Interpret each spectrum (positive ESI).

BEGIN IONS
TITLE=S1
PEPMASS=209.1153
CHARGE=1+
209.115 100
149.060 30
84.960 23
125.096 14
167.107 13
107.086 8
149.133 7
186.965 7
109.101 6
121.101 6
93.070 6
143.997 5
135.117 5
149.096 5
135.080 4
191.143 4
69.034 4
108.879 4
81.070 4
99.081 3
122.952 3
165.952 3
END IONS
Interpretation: Tentative composition C10H18NaO3+. This spectrum alone may not be enough to confirm it. Retention time: 4.1 min.

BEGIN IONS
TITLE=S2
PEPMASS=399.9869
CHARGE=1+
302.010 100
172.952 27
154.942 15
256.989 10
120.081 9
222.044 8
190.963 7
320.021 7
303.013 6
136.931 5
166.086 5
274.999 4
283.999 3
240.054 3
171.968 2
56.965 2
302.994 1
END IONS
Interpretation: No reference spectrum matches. No confident formula. Neutral losses: H3PO4 to 302.010. Fragments with one fitting formula: 120.081 C8H10N+. Retention time: 0.5 min.

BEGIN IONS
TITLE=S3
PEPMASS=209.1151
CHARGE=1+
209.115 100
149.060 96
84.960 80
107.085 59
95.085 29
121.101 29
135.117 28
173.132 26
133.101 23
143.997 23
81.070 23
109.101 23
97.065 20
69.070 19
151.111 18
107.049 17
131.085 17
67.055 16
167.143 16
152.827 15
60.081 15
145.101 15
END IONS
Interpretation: Tentative composition C10H18NaO3+. This spectrum alone may not be enough to confirm it. Retention time: 4.7 min.

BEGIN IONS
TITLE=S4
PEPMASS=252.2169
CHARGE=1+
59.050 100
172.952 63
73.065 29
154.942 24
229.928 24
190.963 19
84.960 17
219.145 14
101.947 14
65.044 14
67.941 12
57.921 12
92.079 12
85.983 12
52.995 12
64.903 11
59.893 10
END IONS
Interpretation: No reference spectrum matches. No confident formula. Retention time: 2.9 min.

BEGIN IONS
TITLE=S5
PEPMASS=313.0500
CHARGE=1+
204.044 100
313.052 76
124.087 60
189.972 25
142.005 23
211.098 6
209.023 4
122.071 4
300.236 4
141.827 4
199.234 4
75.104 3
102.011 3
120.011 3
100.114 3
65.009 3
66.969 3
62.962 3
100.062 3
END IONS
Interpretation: Tentatively Cc1cc(C)nc(NS(=O)(=O)c2ccc(N)c(Cl)c2)n1 (C12H13ClN4O2S, [M+H]+). Class: Benzene and substituted derivatives. Estimated probability 0.53. Retention time: 3.5 min.
Annotated peaks: 124.087 = C6H10N3+ (C6H4ClNO2S lost); 142.005 = C6H5ClNO+ (C6H9N3OS lost); 189.972 = C6H5ClNO2S+ (C6H9N3 lost); 204.044 = C11H9ClN2+•; 211.098 = C12H11N4+ (H3ClO2S lost); 313.052 = precursor
Ranked candidates for C12H13ClN4O2S [M+H]+: Cc1cc(C)nc(NS(=O)(=O)c2ccc(N)c(Cl)c2)n1, p=53%; Cc1cc(C)nc(NS(=O)(=O)c2ccc(N)cc2Cl)n1, p=16%; Cc1cc(C)nc(NS(=O)(=O)c2ccc(NCl)cc2)n1, p=4%; none of these, p=27%

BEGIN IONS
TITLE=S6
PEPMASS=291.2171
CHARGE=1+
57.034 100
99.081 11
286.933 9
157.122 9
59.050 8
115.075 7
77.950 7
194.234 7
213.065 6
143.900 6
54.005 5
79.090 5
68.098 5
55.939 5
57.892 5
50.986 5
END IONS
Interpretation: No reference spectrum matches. Ranked ion formulas (unconfirmed): C15H31O5+, score 0.39. Fragments with one fitting formula: 59.050 C3H7O+, 57.034 C3H5O+. Retention time: 4.4 min.

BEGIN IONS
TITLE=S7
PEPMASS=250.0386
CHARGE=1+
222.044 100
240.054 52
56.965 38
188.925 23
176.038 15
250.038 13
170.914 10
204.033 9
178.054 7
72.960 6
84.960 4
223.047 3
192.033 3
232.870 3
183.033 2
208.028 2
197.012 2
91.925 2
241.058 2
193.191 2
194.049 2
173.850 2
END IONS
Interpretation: Reads as calcium adduct ion (CaC10H12NO4+). Estimated probability 0.94. Retention time: 0.6 min.

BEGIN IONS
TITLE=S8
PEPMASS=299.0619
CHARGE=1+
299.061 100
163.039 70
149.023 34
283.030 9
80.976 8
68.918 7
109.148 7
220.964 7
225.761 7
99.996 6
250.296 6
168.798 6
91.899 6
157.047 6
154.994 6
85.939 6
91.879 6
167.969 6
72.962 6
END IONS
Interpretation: Tentative composition C12H16N2O3PS+. Retention time: 4.5 min.

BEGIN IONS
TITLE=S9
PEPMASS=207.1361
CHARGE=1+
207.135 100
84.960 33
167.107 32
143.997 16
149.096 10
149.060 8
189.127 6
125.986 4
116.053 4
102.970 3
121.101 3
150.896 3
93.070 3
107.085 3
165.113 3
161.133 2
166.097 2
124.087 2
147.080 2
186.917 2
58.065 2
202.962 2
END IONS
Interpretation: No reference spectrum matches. No confident formula. Fragments with one fitting formula: 161.133 C12H17+, 121.101 C9H13+, 107.085 C8H11+, 93.070 C7H9+, 58.065 C3H8N+. Retention time: 4.2 min.

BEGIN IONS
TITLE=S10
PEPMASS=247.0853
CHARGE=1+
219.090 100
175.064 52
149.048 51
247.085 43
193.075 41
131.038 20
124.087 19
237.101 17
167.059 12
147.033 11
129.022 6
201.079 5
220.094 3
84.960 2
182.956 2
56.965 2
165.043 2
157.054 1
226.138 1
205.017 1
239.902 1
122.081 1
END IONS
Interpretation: Reads as calcium adduct ion (CaC9H19O5+). Estimated probability 0.96. Retention time: 3.0 min.

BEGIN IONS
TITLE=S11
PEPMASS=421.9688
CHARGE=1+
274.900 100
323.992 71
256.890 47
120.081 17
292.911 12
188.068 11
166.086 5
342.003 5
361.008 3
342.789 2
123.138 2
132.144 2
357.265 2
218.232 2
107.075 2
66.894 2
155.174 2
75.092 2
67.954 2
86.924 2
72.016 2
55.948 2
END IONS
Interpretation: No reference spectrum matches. No confident formula. Neutral losses: H3PO4 to 323.992. Fragments with one fitting formula: 120.081 C8H10N+. Possible markers: 120.081 (phenylalanine immonium). Retention time: 0.5 min.

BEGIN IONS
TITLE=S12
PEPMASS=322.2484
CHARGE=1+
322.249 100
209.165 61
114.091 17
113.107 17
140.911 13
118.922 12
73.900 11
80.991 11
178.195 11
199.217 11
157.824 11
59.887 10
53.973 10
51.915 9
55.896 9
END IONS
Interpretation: Ion formula C18H32N3O2+; adduct and structure open. Another ion of the same compound would help confirm this. Retention time: 2.5 min.

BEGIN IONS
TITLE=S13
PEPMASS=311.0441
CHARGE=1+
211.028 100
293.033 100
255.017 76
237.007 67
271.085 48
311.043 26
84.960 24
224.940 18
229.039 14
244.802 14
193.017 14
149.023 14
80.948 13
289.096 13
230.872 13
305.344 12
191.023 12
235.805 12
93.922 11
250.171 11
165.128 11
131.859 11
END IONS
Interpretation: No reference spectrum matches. Ranked ion formulas (unconfirmed): C12H12N2O6P+, score 0.27; C11H17ClO6P+, score 0.08. Neutral losses: H2O to 293.033. Retention time: 4.5 min.

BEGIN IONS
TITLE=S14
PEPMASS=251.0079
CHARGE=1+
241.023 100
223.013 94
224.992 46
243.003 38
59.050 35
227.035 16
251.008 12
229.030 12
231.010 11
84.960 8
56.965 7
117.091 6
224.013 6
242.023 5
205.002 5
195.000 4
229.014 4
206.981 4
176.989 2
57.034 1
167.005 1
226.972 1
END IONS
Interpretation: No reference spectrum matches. No confident formula. Neutral losses: CO to 223.013. Fragments with one fitting formula: 59.050 C3H7O+. Retention time: 2.9 min.

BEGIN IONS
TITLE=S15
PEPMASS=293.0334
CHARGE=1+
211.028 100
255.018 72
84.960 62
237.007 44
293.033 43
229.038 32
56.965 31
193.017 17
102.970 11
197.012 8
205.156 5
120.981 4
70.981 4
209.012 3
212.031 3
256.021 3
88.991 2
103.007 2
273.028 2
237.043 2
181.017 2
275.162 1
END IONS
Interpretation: Reads as calcium adduct ion (CaC12H13O6+). Estimated probability 0.81. Retention time: 4.5 min.

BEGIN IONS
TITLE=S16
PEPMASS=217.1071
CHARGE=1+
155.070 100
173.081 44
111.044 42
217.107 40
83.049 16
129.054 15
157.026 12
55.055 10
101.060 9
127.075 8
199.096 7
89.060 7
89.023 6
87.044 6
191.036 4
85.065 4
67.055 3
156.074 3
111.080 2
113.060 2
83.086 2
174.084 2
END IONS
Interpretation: Tentatively Lactone G (AA-DEG), O=C1CCCCC(=O)OCCOCCO1 (C10H16O5, [M+H]+). Estimated probability 0.62. Retention time: 3.0 min.
Annotated peaks: 55.055 = C4H7+ (C6H10O5 lost); 83.049 = C5H7O+ (C5H10O4 lost); 87.044 = C4H7O2+ (C6H10O3 lost); 89.023 = C3H5O3+ (C7H12O2 lost); 89.060 = C4H9O2+ (C6H8O3 lost); 101.060 = C5H9O2+ (C5H8O3 lost); 111.044 = C6H7O2+ (C4H10O3 lost); 127.075 = C7H11O2+ (C3H6O3 lost); 129.054 = C6H9O3+ (C4H8O2 lost); 155.070 = C8H11O3+ (C2H6O2 lost); 173.081 = C8H13O4+ (C2H4O lost); 199.096 = C10H15O4+ (H2O lost); 217.107 = precursor
Ranked candidates for C10H16O5 [M+H]+: Lactone G (AA-DEG), O=C1CCCCC(=O)OCCOCCO1, p=62%; none of these, p=38%

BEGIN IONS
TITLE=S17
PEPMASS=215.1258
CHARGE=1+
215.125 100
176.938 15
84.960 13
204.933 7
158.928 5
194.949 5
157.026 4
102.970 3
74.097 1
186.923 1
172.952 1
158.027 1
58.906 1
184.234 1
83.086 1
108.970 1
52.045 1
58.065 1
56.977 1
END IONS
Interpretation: Reads as inorganic or metal-containing ion. Estimated probability 0.80. Retention time: 2.0 min.

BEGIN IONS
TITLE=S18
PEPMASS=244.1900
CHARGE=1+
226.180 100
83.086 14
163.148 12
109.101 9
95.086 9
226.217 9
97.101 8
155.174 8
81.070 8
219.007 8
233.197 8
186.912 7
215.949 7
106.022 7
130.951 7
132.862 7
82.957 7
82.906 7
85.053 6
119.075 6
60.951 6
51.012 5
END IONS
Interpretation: Ion C13H26NO3+, likely [M+H]+ of C13H25NO3; structure open. Estimated probability 0.84. Retention time: 4.4 min.
Annotated peaks: 81.070 = C6H9+ (C7H17NO3 lost); 83.086 = C6H11+ (C7H15NO3 lost); 95.086 = C7H11+ (C6H15NO3 lost); 97.101 = C7H13+ (C6H13NO3 lost); 109.101 = C8H13+ (C5H13NO3 lost); 163.148 = C12H19+ (CH7NO3 lost); 226.180 = C13H24NO2+ (H2O lost)
Ranked candidates for C13H25NO3 [M+H]+: N-Undecanoylglycine, CCCCCCCCCCC(=O)NCC(=O)O, p=31%; none of these, p=69%

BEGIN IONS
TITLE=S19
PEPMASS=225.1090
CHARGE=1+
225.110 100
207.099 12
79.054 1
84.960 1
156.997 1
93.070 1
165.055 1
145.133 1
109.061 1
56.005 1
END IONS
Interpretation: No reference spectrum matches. Ranked ion formulas (unconfirmed): C10H18NaO4+, score 0.18. Neutral losses: H2O to 207.099. Retention time: 1.1 min.

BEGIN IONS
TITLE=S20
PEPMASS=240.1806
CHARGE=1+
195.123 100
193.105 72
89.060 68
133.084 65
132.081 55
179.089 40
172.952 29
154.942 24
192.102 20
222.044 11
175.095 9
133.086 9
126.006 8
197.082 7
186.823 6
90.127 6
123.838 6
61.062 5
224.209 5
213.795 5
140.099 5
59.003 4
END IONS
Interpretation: Tentative composition C10H26NO5+. This spectrum alone may not be enough to confirm it. Some main peaks are unassigned, so the spectrum may be mixed. Retention time: 0.6 min.

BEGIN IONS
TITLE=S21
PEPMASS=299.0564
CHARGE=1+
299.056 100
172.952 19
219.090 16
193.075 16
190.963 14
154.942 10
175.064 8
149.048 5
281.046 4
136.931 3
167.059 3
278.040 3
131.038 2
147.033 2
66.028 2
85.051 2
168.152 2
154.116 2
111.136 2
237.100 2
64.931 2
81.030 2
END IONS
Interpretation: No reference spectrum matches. No confident formula. Neutral losses: H2O to 281.046, HPO3 to 219.090. Retention time: 3.0 min.

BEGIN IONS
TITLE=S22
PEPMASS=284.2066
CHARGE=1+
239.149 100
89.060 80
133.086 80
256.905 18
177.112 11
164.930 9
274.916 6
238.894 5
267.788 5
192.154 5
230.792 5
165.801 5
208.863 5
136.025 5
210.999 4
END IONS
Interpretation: Tentatively 3,6,9,12,15-Pentaoxaheptadecan-1-ol, CCOCCOCCOCCOCCOCCO (C12H26O6, [M+NH4]+). Class: Organooxygen compounds. Estimated probability 0.52. Retention time: 0.8 min.
Annotated peaks: 89.060 = C4H9O2+ (C8H21NO4 lost); 133.086 = C6H13O3+ (C6H17NO3 lost); 239.149 = C10H23O6+ (C2H7N lost)
Ranked candidates for C12H26O6 [M+NH4]+: 3,6,9,12,15-Pentaoxaheptadecan-1-ol, CCOCCOCCOCCOCCOCCO, p=52%; none of these, p=48%

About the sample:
MS platform: Q Exactive
Study design: Reference standards of bile acids and related lipids were analysed by LC-MS/MS to build a spectral library. Runs are individual standards, standard mixes, blanks and washes, so no biological comparison is designed.
Run type: standard
Material: cholic acid conjugated with Phe
Method: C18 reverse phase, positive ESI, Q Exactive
Project: ONR Primary Bile acids
Accession: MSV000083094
